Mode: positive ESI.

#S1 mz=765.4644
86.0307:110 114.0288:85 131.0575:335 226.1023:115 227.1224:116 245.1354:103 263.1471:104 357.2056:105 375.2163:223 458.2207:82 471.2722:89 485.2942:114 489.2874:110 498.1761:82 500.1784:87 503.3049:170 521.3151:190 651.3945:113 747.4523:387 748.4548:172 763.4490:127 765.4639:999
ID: Losses from the precursor: H2O to 747.4523. Formula: undetermined. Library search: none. Eluted at 167 s.

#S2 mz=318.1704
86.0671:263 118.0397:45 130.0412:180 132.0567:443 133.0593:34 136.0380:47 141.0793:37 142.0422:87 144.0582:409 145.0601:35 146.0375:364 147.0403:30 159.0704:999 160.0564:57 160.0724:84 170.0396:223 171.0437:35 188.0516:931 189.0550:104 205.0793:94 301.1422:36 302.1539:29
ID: Tentative composition C18H24NO4+. A better scan would help confirm this. Some main peaks are unassigned, so the spectrum may be mixed. Eluted at 169 s.

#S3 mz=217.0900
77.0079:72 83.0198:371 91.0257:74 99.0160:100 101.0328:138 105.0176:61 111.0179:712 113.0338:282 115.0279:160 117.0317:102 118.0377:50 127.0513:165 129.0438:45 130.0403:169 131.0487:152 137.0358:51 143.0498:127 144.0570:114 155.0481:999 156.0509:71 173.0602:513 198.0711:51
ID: Formula: undetermined. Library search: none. Eluted at 169 s.

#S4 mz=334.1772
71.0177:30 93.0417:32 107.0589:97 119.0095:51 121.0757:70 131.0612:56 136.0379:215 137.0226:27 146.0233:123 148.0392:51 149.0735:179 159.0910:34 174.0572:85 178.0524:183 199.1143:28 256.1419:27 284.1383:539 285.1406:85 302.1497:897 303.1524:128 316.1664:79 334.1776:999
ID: Losses from the precursor: CH4O to 302.1497. Ranked ion formulas (unconfirmed): C17H24N3O4+ 0.89. Top candidate: [M+H]+ of C17H23N3O4. Assuming C17H24N3O4+: fragments: 316.1664 C17H22N3O3+, 302.1497 C16H20N3O3+, 284.1383 C16H18N3O2+, 148.0392 C8H6NO2+, 131.0612 C8H7N2+, 121.0757 C7H9N2+, 119.0095 C2H3N2O4+. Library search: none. Eluted at 171 s.

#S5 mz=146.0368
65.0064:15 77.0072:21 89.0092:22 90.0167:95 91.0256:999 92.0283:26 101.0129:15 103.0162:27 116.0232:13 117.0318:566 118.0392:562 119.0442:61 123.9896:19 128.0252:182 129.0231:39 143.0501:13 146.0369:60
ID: Losses from the precursor: H2O to 128.0252. Formula: undetermined. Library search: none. Eluted at 177 s.

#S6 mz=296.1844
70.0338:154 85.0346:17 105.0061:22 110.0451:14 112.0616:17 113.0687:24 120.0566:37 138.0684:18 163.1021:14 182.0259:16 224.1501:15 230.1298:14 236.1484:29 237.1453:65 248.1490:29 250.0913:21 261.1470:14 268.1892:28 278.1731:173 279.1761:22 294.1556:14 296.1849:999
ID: Losses from the precursor: H2O to 278.1731, CO to 268.1892. Formula: undetermined. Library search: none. Eluted at 179 s.

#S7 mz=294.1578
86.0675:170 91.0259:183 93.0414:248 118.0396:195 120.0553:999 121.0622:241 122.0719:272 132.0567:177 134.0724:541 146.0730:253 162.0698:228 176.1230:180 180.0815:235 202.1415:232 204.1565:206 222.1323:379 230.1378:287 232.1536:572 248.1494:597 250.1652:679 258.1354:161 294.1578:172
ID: Losses from the precursor: 2 H2O to 258.1354. Ranked ion formulas (unconfirmed): C13H20N5O3+ 0.55. Top candidate: [M+H]+ of C13H19N5O3. Assuming C13H20N5O3+: assigned ions: 258.1354 C13H16N5O+, 250.1652 C12H20N5O+, 248.1494 C12H18N5O+, 122.0719 C6H8N3+, 120.0553 C6H6N3+, 118.0396 C6H4N3+. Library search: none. Eluted at 186 s.

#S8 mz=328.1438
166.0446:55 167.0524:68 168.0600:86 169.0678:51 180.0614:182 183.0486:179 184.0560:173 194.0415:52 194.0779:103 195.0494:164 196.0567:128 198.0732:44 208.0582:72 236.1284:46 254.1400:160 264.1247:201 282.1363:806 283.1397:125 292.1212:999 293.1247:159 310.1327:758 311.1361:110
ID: Losses from the precursor: H2O to 310.1327, 2 H2O to 292.1212, CH2O2 to 282.1363. Ranked ion formulas (unconfirmed): C12H26NO7S+ 0.11. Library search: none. Eluted at 192 s.

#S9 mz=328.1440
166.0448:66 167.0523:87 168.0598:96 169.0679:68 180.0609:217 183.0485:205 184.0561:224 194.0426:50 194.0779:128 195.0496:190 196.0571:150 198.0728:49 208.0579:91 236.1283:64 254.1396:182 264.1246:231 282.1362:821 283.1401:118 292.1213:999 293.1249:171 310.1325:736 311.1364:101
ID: Losses from the precursor: H2O to 310.1325, 2 H2O to 292.1213. Formula: undetermined. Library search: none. Eluted at 193 s.

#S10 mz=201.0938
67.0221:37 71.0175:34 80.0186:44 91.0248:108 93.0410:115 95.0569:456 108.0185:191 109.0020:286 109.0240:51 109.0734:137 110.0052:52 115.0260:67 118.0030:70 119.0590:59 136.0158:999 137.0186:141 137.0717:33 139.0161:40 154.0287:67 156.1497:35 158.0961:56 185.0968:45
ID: Formula: undetermined. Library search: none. Eluted at 199 s.

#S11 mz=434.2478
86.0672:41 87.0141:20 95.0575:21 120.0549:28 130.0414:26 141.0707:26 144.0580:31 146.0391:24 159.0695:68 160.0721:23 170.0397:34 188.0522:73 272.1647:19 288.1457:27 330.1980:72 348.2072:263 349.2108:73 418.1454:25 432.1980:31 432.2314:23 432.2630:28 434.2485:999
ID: Fragments with one fitting formula: 141.0707 C11H9+, 120.0549 C6H6N3+. Formula: undetermined. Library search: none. Eluted at 199 s.

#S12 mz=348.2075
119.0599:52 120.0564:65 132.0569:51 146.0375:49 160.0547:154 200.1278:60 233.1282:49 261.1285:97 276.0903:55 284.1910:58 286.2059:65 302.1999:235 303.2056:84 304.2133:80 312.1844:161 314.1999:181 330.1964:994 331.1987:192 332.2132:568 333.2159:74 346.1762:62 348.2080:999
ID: Losses from the precursor: H2O to 330.1964, 2 H2O to 312.1844. Fragments with one fitting formula: 119.0599 C7H7N2+. Formula: undetermined. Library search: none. Eluted at 200 s.

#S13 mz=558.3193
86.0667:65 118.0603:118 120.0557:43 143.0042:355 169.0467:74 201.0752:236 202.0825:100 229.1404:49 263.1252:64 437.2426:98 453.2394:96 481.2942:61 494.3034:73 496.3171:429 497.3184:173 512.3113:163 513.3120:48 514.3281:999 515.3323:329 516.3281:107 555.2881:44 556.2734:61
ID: Losses from the precursor: CO2 to 514.3281, CH2O2 to 512.3113. Formula: undetermined. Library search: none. Eluted at 204 s.

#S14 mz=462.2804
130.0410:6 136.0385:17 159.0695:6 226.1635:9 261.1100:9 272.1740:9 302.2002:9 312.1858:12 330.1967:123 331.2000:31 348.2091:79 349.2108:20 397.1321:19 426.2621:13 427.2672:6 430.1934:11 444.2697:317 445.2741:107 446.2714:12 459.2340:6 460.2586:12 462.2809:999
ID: Losses from the precursor: H2O to 444.2697. Ranked ion formulas (unconfirmed): C25H40N3O3S+ 0.16. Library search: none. Eluted at 213 s.

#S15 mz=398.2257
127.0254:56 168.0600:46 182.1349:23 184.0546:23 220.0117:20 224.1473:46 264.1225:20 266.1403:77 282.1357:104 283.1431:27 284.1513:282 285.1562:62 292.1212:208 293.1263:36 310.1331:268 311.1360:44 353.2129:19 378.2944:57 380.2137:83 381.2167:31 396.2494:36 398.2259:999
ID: Losses from the precursor: H2O to 380.2137. Formula: undetermined. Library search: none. Eluted at 220 s.

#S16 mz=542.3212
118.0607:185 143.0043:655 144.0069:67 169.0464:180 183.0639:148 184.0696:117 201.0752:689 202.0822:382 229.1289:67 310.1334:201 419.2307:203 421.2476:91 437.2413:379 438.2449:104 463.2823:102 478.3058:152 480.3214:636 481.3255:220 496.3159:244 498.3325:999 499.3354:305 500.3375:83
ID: Losses from the precursor: CH2O2 to 496.3159, CH2O2 + H2O to 478.3058. Formula: undetermined. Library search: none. Eluted at 220 s.

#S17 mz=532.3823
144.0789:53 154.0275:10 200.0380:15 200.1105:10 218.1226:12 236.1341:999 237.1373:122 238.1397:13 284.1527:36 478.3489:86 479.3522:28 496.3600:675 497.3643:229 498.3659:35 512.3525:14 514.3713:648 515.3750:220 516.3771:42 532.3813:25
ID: Losses from the precursor: H2O to 514.3713, 2 H2O to 496.3600. Formula: undetermined. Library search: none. Eluted at 229 s.

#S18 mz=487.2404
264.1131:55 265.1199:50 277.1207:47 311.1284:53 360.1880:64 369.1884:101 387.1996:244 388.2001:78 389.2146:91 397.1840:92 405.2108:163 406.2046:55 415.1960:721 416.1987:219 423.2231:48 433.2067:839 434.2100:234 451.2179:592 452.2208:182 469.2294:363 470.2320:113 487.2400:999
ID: Losses from the precursor: H2O to 469.2294, 2 H2O to 451.2179, 3 H2O to 433.2067. Formula: undetermined. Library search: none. Eluted at 234 s.

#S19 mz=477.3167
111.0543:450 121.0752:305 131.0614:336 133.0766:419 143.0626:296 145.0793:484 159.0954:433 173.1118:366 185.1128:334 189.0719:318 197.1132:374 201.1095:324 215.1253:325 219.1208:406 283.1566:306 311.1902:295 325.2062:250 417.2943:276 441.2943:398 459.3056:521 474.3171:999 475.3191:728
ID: Losses from the precursor: H2O to 459.3056, 2 H2O to 441.2943, C2H4O2 to 417.2943. Fragments with one fitting formula: 121.0752 C7H9N2+. Formula: undetermined. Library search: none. Eluted at 238 s.

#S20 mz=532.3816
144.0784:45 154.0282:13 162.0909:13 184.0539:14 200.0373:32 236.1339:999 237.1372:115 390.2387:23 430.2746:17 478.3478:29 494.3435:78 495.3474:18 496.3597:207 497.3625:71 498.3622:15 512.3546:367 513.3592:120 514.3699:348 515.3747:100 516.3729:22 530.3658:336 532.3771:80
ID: Losses from the precursor: H2O to 514.3699, 2 H2O to 496.3597. Formula: undetermined. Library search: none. Eluted at 238 s.

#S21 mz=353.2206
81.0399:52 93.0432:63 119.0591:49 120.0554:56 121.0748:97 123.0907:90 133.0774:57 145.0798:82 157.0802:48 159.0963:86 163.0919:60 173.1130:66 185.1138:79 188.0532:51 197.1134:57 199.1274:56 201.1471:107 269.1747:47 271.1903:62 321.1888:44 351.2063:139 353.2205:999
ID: Tentative composition C20H30N2NaO2+. A better scan would help confirm this. Eluted at 241 s.

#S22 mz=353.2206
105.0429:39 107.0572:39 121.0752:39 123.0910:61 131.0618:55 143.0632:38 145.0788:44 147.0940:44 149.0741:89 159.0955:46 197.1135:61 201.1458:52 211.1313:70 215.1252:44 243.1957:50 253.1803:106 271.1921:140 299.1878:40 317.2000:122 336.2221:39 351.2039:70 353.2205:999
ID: Tentative composition C20H30N2NaO2+. A better scan would help confirm this. Eluted at 242 s.

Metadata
Source given for the study: Several mushrooms species
MS platform: impact HD
Study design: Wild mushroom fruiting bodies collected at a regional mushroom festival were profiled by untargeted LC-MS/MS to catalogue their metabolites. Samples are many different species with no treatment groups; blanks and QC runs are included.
Extract: methanol
Setting: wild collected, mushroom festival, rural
Material: mushroom fruiting body tissue
Dataset: Mount Pisgah Mushrooms 2019 Samples
